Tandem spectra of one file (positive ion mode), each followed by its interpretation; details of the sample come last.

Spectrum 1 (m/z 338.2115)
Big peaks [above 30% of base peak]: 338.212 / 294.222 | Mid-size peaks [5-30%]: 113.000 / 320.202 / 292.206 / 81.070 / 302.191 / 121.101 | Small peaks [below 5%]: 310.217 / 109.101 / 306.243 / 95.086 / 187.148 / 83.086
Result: Ion C22H28NO2+, likely [M+H]+ of C22H27NO2; structure open. This scan alone may not settle the call. (p = 0.77). tR 639 s.
Annotated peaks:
  338.212: C22H28NO2+ precursor
  320.202: C22H26NO+
  310.217: C21H28NO+
  302.191: C22H24N+
  294.222: C21H28N+
  292.206: C21H26N+
  187.148: C14H19+
  121.101: C9H13+
  109.101: C8H13+
  95.086: C7H11+
  83.086: C6H11+
  81.070: C6H9+

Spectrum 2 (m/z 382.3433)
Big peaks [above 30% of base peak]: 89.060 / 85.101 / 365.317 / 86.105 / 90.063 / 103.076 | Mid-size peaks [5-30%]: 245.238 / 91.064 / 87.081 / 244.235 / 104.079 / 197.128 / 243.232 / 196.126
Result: Tentative composition C22H44N3O2+. This scan alone may not settle the call. (p = 0.80). tR 644 s.
Annotated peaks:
  365.317: C22H41N2O2+
  243.232: C15H31O2+
  197.128: C10H17N2O2+
  103.076: C5H11O2+
  87.081: C5H11O+
  85.101: C6H13+

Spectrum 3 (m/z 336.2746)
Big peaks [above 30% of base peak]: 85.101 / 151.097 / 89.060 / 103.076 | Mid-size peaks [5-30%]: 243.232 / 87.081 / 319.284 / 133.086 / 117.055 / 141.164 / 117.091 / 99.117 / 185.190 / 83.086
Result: Ion C17H38NO5+, likely [M+NH4]+ of C17H34O5; structure open. (p = 0.88). tR 645 s.
Annotated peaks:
  243.232: C15H31O2+
  185.190: C12H25O+
  151.097: C6H15O4+
  141.164: C10H21+
  117.091: C6H13O2+
  117.055: C5H9O3+
  103.076: C5H11O2+
  99.117: C7H15+
  87.081: C5H11O+
  85.101: C6H13+
  83.086: C6H11+

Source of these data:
Source given for the study: Ocean Environmental Samples
Instrument: Q Exactive
Sample metadata: method: Q Exactive
Title: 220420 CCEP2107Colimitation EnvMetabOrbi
